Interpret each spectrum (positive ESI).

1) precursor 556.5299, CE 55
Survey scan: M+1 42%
x: 95.0861 | intensity: 1000 | annotation: C7H11+
x: 81.0706 | intensity: 990 | annotation: C6H9+
x: 60.0452 | intensity: 859 | annotation: C2H6NO+
x: 67.0550 | intensity: 859 | annotation: C5H7+
x: 69.0706 | intensity: 830 | annotation: C5H9+
x: 252.2688 | intensity: 789 | annotation: C17H34N+
x: 270.2794 | intensity: 678
x: 55.0551 | intensity: 615 | annotation: C4H7+
x: 83.0862 | intensity: 590 | annotation: C6H11+
x: 70.0659 | intensity: 573 | annotation: C4H8N+
Best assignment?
C34H70NO4+; most likely C34H69NO4 as [M+H]+. No structure assigned. Observed at 16.5 min.

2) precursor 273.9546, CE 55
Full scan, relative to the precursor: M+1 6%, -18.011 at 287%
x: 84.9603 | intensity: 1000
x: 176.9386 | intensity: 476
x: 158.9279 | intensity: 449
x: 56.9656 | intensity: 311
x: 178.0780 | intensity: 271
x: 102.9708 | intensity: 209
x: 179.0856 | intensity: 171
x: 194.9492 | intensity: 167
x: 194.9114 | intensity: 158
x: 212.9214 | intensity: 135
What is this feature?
Likely inorganic or metal-containing ion. Observed at 16.7 min.

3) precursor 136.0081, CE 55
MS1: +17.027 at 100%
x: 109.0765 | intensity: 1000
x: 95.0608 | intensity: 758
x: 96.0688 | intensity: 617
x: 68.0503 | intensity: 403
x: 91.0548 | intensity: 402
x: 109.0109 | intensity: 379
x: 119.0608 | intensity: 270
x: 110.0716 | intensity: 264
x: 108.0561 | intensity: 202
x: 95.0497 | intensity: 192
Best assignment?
No confident match or formula. Observed at 16.7 min.

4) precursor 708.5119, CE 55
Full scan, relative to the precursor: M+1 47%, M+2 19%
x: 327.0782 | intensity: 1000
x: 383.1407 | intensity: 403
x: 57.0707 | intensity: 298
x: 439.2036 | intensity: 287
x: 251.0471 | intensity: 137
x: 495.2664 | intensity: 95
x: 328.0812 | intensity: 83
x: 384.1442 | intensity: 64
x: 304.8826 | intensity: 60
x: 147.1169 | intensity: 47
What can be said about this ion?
Tentative composition C44H71NO4P+. Observed at 16.4 min.

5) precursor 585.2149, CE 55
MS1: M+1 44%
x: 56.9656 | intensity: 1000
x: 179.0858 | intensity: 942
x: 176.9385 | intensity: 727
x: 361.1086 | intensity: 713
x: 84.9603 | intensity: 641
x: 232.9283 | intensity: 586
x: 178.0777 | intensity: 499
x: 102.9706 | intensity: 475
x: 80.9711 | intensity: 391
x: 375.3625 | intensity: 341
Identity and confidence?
Tentative composition C35H34KN2O4+. Another ion of the same compound would help confirm this. Much of the strong signal is not assigned to this ion. Observed at 16.7 min.

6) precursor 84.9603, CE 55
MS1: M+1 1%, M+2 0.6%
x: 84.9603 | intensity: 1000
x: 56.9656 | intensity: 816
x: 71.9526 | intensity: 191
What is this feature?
Likely inorganic or metal-containing ion. Observed at 16.7 min.

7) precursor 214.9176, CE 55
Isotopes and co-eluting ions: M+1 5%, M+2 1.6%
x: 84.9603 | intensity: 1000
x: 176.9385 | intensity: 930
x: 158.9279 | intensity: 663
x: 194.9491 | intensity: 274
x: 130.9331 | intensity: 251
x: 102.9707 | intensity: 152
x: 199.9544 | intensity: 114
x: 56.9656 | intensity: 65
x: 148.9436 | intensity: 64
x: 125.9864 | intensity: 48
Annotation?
Likely inorganic or metal-containing ion. Observed at 16.7 min.

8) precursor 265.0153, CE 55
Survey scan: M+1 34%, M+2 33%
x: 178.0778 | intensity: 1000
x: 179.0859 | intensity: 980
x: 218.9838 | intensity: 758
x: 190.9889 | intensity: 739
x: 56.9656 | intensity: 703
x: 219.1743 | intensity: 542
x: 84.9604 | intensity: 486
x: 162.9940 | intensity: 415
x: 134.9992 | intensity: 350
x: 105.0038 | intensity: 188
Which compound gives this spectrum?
No annotation. Observed at 16.7 min.

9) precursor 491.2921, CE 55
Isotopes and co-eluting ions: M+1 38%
x: 267.0415 | intensity: 1000
x: 57.0707 | intensity: 758 | annotation: C4H9+
x: 121.0652 | intensity: 591 | annotation: C8H9O+
x: 149.0962 | intensity: 424 | annotation: C10H13O+
x: 179.0854 | intensity: 287
x: 111.0445 | intensity: 183 | annotation: C6H7O2+
x: 173.0000 | intensity: 181 | annotation: C6H6O4P+
x: 121.1019 | intensity: 174 | annotation: C9H13+
x: 178.0782 | intensity: 172 | annotation: C14H10+•
x: 116.1053 | intensity: 153
Identity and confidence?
C28H44O5P+; most likely C28H43O5P as [M+H]+. No structure assigned. Observed at 16.5 min.

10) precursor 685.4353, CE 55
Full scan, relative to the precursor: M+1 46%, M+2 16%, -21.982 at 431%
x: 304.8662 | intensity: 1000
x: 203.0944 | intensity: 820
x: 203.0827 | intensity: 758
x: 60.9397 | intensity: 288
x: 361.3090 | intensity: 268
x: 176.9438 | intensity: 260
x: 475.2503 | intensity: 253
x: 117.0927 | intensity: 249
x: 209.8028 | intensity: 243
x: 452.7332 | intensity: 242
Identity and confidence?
Tentative composition C42H63NaO4P+. Another ion of the same compound would help confirm this. Much of the strong signal is not assigned to this ion. Observed at 16.5 min.

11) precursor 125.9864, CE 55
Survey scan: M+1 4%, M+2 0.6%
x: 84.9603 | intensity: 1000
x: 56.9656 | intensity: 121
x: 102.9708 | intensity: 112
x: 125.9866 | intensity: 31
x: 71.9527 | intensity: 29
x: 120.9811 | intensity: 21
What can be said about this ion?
Reads as calcium adduct ion (CaC3H4NO2+). Observed at 16.7 min.

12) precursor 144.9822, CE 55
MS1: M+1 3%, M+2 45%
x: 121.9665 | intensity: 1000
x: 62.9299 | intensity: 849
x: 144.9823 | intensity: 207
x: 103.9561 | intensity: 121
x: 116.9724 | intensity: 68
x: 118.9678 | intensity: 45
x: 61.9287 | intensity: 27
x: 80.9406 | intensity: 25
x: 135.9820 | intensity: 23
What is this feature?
Likely inorganic or metal-containing ion. Observed at 16.5 min.

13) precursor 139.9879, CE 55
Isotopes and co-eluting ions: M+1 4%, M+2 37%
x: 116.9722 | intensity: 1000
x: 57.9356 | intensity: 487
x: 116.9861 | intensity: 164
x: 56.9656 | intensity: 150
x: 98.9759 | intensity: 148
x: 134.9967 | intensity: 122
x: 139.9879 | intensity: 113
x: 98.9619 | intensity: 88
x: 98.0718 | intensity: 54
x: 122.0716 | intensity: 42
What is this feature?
Likely inorganic or metal-containing ion. Observed at 16.7 min.

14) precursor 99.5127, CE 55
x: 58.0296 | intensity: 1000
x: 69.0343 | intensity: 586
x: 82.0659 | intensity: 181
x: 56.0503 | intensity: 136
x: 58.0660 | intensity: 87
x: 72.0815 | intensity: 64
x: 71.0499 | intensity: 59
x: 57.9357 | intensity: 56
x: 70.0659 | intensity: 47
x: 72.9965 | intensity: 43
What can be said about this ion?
Not annotated. The spectrum may be mixed. Observed at 16.5 min.

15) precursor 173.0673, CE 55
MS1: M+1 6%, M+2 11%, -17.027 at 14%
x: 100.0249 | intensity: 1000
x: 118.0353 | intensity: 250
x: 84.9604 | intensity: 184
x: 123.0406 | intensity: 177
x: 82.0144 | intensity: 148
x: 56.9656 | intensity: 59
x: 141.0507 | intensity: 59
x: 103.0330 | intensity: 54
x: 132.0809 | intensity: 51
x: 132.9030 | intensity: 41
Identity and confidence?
Reads as magnesium adduct ion (MgC7H9N4+). Observed at 16.6 min.

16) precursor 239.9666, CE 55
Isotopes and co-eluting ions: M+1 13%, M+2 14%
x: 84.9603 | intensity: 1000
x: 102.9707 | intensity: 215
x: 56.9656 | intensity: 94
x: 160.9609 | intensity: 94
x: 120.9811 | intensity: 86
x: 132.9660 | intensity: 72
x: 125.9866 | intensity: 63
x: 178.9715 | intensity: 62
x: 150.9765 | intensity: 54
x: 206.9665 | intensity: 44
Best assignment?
Likely inorganic or metal-containing ion. Observed at 16.7 min.

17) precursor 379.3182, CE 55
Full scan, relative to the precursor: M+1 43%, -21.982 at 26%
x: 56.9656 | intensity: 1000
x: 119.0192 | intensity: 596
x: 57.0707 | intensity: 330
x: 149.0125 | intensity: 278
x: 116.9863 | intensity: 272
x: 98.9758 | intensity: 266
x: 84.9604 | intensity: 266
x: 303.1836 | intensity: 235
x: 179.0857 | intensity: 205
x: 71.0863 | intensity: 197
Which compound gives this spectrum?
Low-mass fragments fit 71.0863 C5H11+, 57.0707 C4H9+. Observed at 16.7 min.

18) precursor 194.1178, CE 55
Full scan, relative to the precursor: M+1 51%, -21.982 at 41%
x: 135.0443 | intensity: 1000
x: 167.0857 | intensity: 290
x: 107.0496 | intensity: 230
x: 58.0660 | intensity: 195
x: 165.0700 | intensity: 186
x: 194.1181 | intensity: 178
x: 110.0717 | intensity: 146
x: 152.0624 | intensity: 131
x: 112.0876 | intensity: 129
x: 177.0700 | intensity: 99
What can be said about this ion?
Losses from the precursor: C3H9N to 135.0443. Low-mass fragments fit 107.0496 C7H7O+. Observed at 16.4 min.

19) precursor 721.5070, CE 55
x: 59.0612 | intensity: 1000 | annotation: C2H7N2+
x: 58.0659 | intensity: 163 | annotation: C3H8N+
x: 60.0564 | intensity: 152
x: 57.0707 | intensity: 70 | annotation: C4H9+
x: 161.8835 | intensity: 61
x: 56.0776 | intensity: 56
x: 275.1986 | intensity: 50
x: 395.4184 | intensity: 50
x: 300.1131 | intensity: 48
x: 227.1438 | intensity: 47 | annotation: C16H19O+
Best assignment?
Tentative composition C44H70N2O4P+. Another ion of the same compound would help confirm this. Observed at 16.5 min.

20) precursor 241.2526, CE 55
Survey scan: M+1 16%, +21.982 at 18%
x: 69.0707 | intensity: 1000 | annotation: C5H9+
x: 55.0551 | intensity: 721 | annotation: C4H7+
x: 57.0708 | intensity: 559 | annotation: C4H9+
x: 83.0861 | intensity: 542 | annotation: C6H11+
x: 142.1590 | intensity: 369
x: 81.0705 | intensity: 360 | annotation: C6H9+
x: 97.1015 | intensity: 279 | annotation: C7H13+
x: 67.0549 | intensity: 234 | annotation: C5H7+
x: 79.0550 | intensity: 226
x: 84.0968 | intensity: 222
Best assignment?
C16H33O+; most likely C16H32O as [M+H]+. No structure assigned. Observed at 16.5 min.

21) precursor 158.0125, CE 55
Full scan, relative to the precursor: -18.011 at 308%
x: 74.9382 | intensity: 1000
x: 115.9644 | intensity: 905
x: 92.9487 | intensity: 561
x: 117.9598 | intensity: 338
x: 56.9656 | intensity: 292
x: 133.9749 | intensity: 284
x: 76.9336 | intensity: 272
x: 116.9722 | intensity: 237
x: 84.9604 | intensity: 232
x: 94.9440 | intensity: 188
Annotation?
Likely inorganic or metal-containing ion. Observed at 16.7 min.

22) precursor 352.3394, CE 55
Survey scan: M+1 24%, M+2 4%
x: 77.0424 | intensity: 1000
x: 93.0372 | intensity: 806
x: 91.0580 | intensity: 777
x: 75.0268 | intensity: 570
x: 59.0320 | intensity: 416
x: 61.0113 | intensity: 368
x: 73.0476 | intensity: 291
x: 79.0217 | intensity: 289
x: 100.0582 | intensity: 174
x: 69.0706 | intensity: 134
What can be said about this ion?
Low-mass fragments fit 69.0706 C5H9+. Observed at 16.5 min.

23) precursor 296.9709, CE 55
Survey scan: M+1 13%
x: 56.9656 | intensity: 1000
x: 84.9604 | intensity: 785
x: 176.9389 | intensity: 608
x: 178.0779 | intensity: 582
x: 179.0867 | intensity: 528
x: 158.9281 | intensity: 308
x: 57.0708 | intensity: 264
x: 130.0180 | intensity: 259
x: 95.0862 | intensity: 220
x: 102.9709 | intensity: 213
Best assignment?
Likely inorganic or metal-containing ion. Observed at 16.7 min.

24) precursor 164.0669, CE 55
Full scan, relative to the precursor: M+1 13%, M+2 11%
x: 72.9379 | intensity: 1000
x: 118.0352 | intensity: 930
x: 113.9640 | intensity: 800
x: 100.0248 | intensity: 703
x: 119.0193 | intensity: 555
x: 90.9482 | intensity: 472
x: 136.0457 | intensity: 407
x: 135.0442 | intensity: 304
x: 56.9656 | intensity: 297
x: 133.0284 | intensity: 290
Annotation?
No annotation. Observed at 16.6 min.

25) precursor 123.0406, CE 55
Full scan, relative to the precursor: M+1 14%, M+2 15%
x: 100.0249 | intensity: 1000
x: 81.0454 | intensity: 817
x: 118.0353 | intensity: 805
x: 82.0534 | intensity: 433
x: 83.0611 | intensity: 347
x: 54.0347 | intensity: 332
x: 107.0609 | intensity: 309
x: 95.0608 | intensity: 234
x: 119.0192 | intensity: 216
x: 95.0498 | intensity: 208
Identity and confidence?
Reads as magnesium adduct ion (MgC4H7N2O+). A better scan would help confirm this. Observed at 16.6 min.

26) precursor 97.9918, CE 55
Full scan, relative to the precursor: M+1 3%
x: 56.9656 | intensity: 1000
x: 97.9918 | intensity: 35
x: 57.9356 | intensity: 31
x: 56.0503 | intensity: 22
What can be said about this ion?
Likely inorganic or metal-containing ion. A better scan would help confirm this. Observed at 16.8 min.

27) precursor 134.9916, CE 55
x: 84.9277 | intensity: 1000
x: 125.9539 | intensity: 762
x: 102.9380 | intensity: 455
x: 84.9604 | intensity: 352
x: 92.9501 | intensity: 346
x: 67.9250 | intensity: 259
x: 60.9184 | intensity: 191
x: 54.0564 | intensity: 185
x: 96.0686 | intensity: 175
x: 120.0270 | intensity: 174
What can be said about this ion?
Likely inorganic or metal-containing ion. Observed at 16.7 min.

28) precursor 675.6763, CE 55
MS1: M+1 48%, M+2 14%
x: 340.3572 | intensity: 1000
x: 69.0706 | intensity: 556 | annotation: C5H9+
x: 95.0859 | intensity: 500 | annotation: C7H11+
x: 81.0704 | intensity: 468 | annotation: C6H9+
x: 55.0551 | intensity: 381 | annotation: C4H7+
x: 67.0550 | intensity: 380 | annotation: C5H7+
x: 88.0763 | intensity: 364 | annotation: C4H10NO+
x: 57.0707 | intensity: 352 | annotation: C4H9+
x: 83.0862 | intensity: 331 | annotation: C6H11+
x: 97.1017 | intensity: 230 | annotation: C7H13+
Identity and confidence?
Tentative composition C44H87N2O2+. Observed at 16.4 min.

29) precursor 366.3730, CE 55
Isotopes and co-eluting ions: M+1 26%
x: 69.0706 | intensity: 1000 | annotation: C5H9+
x: 57.0707 | intensity: 840 | annotation: C4H9+
x: 83.0862 | intensity: 804 | annotation: C6H11+
x: 55.0550 | intensity: 580 | annotation: C4H7+
x: 97.1017 | intensity: 441 | annotation: C7H13+
x: 81.0705 | intensity: 420 | annotation: C6H9+
x: 95.0860 | intensity: 415 | annotation: C7H11+
x: 93.0704 | intensity: 367 | annotation: C7H9+
x: 71.0862 | intensity: 358 | annotation: C5H11+
x: 67.0550 | intensity: 311 | annotation: C5H7+
Which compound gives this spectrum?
C24H48NO+; most likely C24H47NO as [M+H]+. No structure assigned. Likely class: Fatty Acyls. Observed at 16.4 min.

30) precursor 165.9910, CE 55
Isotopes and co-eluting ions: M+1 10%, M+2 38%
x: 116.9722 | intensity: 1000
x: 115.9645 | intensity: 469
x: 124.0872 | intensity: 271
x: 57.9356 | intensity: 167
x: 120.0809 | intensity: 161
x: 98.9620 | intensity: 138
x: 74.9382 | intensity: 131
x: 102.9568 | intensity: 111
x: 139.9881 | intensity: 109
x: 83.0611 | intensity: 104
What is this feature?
Unknown. Observed at 16.5 min.

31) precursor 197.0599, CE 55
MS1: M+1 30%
x: 153.0701 | intensity: 1000 | annotation: C12H9+
x: 197.0602 | intensity: 901 | annotation: C13H9O2+ (precursor)
x: 152.0621 | intensity: 477 | annotation: C12H8+•
x: 141.0701 | intensity: 469 | annotation: C11H9+
x: 169.0651 | intensity: 162 | annotation: C12H9O+
x: 55.0551 | intensity: 112
x: 81.0705 | intensity: 109
x: 69.0706 | intensity: 101
x: 112.0872 | intensity: 87
x: 182.1070 | intensity: 84
Which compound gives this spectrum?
C13H9O2+; most likely C13H8O2 as [M+H]+. No structure assigned. Observed at 16.5 min.
Ranked candidates for C13H8O2 [M+H]+: 0.34 6H-benzo[c]chromen-6-one, O=c1oc2ccccc2c2ccccc12 | 0.06 C=c1oc(=O)c2cccc3cccc1c32 | 0.60 none of these

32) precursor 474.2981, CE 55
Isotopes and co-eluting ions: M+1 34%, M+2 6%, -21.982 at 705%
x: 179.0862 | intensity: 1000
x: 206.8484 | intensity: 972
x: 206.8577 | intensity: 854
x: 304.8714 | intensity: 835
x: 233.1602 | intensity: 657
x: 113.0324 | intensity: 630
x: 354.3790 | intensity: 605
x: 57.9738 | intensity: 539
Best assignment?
Ion formula C29H41NNaO3+; adduct and structure open. Another ion of the same compound would help confirm this. Much of the strong signal is not assigned to this ion. Observed at 16.4 min.

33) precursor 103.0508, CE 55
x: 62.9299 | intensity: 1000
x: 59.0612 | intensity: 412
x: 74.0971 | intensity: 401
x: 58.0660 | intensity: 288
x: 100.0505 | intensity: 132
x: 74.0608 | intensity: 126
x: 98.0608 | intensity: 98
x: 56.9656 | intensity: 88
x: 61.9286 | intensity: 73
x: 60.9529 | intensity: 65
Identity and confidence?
Losses from the precursor: CO2 to 59.0612. The spectrum may be mixed. Observed at 16.6 min.

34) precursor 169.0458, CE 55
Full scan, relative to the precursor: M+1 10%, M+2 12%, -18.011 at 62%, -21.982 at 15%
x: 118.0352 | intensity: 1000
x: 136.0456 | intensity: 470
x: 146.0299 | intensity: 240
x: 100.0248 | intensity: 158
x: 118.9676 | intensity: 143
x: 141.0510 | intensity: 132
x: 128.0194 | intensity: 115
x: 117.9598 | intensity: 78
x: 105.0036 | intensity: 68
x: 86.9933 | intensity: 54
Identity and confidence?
Reads as magnesium adduct ion (MgC5H9N2O3+). Observed at 16.6 min.

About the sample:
Organism or sample type: Bacteroides fragilis
Instrument: Thermo Q-Exactive HF
This injection: treatment: 13C-labelled inulin tracer; method: Fmoc-derivatization-LC-HRMS; material: microbial cells; time: 24 h; strain: ATCC 25285; sample source: Bacteroides fragilis cells
Study: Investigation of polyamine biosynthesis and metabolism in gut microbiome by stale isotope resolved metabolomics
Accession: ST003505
